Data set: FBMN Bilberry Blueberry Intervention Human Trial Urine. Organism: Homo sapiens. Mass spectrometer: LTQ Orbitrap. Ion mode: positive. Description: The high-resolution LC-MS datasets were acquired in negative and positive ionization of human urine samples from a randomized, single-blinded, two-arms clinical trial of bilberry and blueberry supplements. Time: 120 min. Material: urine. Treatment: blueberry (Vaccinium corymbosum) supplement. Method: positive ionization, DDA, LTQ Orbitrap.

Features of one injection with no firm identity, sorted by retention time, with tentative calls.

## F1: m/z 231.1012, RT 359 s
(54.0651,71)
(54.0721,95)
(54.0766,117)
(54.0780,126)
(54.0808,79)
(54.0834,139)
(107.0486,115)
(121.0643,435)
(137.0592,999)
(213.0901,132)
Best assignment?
Likely formula C14H14O3 ([M+H]+, ion C14H15O3+). Confidence 0.90.
Peak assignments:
- 107.0486 C7H7O+
- 121.0643 C8H9O+
- 137.0592 C8H9O2+
- 213.0901 C14H13O2+
Ranked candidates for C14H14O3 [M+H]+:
- Dihydroresveratrol, Oc1ccc(CCc2cc(O)cc(O)c2)cc1, p=0.24
- Demethylbatatasin IV, Oc1cc(O)cc(CCc2ccccc2O)c1, p=0.11
- Oc1cccc(CCc2cc(O)cc(O)c2)c1, p=0.04
- something else, p=0.61

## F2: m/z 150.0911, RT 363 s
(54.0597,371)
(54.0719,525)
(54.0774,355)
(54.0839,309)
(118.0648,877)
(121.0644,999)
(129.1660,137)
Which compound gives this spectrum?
Likely formula C9H11NO ([M+H]+, ion C9H12NO+).

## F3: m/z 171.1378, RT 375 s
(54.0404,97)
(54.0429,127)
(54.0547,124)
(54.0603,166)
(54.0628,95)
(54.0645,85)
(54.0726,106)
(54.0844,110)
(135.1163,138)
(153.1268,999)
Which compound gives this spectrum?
Likely formula C10H18O2 ([M+H]+, ion C10H19O2+). Confidence 0.89.
Peak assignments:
- 135.1163 C10H15+
- 153.1268 C10H17O+

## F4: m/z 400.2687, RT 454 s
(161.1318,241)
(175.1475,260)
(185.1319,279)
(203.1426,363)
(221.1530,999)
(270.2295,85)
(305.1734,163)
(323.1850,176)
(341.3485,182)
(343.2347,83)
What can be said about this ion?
Ion formula probably C21H38NO6+. Confidence 0.73.
Peak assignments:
- 161.1318 C12H17+
- 175.1475 C13H19+
- 185.1319 C14H17+
- 203.1426 C14H19O+
- 221.1530 C14H21O2+
- 305.1734 C18H25O4+
- 323.1850 C18H27O5+

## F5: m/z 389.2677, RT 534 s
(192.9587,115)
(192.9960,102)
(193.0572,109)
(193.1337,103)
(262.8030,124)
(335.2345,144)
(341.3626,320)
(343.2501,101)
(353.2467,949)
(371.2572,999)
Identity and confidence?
Likely formula C24H36O4 ([M+H]+, ion C24H37O4+). Confidence 0.82.
Peak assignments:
- 353.2467 C24H33O2+
- 371.2572 C24H35O3+
Ranked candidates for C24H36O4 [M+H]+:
- 3beta-Hydroxy-11-oxo-5beta-chol-8-en-24-oic Acid, CC(CCC(=O)O)C1CCC2C3=C(C(=O)CC21C)C1(C)CCC(O)CC1CC3, p=0.10
- 3,12-Diketocholanic acid, CC(CCC(=O)O)C1CCC2C3CCC4CC(=O)CCC4(C)C3CC(=O)C12C, p=0.09
- 3alpha-Hydroxy-15-oxo-5beta-chol-8-en-24-oic Acid, CC(CCC(=O)O)C1CC(=O)C2C3=C(CCC21C)C1(C)CCC(O)CC1CC3, p=0.07
- something else, p=0.74
